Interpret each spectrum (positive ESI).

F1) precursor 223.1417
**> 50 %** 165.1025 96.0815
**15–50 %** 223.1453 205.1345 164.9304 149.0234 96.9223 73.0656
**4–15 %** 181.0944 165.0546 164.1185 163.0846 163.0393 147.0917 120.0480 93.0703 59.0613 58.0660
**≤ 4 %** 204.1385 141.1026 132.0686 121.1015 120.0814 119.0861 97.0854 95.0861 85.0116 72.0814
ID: Mass differences fit C3H6 to 181.0944. Small ions: 164.1185 C9H14N3+, 147.0917 C9H11N2+, 96.0815 C6H10N+, 73.0656 C4H9O+, 59.0613 C2H7N2+, 58.0660 C3H8N+. Retention time: 0.9 min.

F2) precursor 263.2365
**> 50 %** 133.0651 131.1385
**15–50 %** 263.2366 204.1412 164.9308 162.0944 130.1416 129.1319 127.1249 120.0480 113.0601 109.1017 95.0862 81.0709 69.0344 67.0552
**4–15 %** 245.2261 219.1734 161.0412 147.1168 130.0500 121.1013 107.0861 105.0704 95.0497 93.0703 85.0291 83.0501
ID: Ion formula C18H31O+; adduct and structure open. Retention time: 1.3 min.

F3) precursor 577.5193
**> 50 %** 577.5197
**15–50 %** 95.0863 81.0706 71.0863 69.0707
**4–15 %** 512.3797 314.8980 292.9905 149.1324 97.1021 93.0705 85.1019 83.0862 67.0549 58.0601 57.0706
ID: Tentative composition C37H69O4+. Class: Glycerolipids. Retention time: 7.6 min.
Peak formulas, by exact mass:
- m/z 57.0706 C4H9+
- m/z 67.0549 C5H7+
- m/z 69.0707 C5H9+
- m/z 71.0863 C5H11+
- m/z 81.0706 C6H9+
- m/z 83.0862 C6H11+
- m/z 85.1019 C6H13+
- m/z 93.0705 C7H9+
- m/z 95.0863 C7H11+
- m/z 97.1021 C7H13+
- m/z 149.1324 C11H17+
- m/z 577.5197 C37H69O4+ (precursor)

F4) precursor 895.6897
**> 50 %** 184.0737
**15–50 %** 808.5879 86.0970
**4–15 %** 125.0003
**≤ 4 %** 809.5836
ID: Tentative composition C51H96N2O8P+. This ion alone may not settle the call. Retention time: 7.8 min.
Peak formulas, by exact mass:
- m/z 86.0970 C5H12N+
- m/z 125.0003 C2H6O4P+
- m/z 184.0737 C5H15NO4P+
- m/z 808.5879 C46H83NO8P+ (C5H13N lost)

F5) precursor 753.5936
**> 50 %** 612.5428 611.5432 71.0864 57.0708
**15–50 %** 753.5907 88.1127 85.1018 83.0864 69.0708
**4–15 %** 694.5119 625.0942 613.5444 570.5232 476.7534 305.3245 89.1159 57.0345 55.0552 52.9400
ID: Tentative composition C41H83N2NaO6P+. A better scan would help confirm this. Retention time: 9.2 min.
Peak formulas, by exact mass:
- m/z 55.0552 C4H7+
- m/z 57.0345 C3H5O+
- m/z 57.0708 C4H9+
- m/z 69.0708 C5H9+
- m/z 71.0864 C5H11+
- m/z 83.0864 C6H11+
- m/z 85.1018 C6H13+
- m/z 88.1127 C5H14N+
- m/z 570.5232 C36H69NNaO2+
- m/z 753.5907 C41H83N2NaO6P+ (precursor)

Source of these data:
Sample origin: Homo sapiens
Study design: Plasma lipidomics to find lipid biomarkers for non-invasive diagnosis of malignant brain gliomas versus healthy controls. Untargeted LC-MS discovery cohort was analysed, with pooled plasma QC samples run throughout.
Extract: chloroform/methanol (2:1)
Method: positive mode (ESI+)
Material: plasma
Study: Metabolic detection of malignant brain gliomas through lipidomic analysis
